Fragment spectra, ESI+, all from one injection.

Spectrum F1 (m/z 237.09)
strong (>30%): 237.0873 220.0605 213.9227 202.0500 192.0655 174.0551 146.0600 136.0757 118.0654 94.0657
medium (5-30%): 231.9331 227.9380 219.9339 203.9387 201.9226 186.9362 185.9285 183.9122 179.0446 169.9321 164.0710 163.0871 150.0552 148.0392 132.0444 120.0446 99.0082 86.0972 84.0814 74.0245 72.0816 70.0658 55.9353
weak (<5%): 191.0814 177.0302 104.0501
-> Fragments with one fitting formula: 118.0654 C8H8N+, 94.0657 C6H8N+, 84.0814 C5H10N+. No confident formula. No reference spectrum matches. tR 34 s.

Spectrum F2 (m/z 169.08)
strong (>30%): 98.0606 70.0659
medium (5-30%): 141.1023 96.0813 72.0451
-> Fragments with one fitting formula: 96.0813 C6H10N+. No confident formula. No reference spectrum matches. tR 36 s.

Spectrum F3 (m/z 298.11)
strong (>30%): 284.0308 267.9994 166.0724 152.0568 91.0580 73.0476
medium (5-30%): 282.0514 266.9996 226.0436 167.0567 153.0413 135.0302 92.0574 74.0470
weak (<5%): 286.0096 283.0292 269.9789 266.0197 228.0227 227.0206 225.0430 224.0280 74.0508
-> Fragments with one fitting formula: 167.0567 C6H7N4O2+, 166.0724 C6H8N5O+, 135.0302 C5H3N4O+. No confident formula. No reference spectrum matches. tR 36 s.

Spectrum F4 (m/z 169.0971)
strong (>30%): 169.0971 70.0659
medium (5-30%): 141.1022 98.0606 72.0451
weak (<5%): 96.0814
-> Fragments with one fitting formula: 141.1022 C7H13N2O+, 98.0606 C5H8NO+, 96.0814 C6H10N+. No confident formula. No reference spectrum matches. tR 36 s.

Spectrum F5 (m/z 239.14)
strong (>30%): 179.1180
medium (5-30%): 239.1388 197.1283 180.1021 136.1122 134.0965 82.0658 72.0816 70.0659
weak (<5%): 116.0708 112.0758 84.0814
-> Fragments with one fitting formula: 136.1122 C9H14N+, 134.0965 C9H12N+. No confident formula. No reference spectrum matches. tR 37 s.

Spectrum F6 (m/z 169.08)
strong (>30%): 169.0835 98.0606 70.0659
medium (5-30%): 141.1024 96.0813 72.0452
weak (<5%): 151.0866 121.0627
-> Fragments with one fitting formula: 96.0813 C6H10N+. No confident formula. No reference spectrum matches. tR 38 s.

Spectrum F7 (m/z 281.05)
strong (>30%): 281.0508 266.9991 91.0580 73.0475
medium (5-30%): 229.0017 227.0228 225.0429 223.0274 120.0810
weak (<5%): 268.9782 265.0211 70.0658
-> Reads as siloxane background ion. (p = 0.95). tR 38 s.

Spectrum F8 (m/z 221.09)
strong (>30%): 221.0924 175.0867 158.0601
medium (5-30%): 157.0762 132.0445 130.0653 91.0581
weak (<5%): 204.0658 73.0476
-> No confident formula. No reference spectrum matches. tR 39 s.

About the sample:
Sample origin: Nigrospora oryzae
Mass spectrometer: Q Exactive Plus
Preparation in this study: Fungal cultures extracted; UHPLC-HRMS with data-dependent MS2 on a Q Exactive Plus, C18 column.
Method: UHPLC-HRMS ddMS2 C18 Q Exactive Plus
Dataset: environmental fungi dataset 01
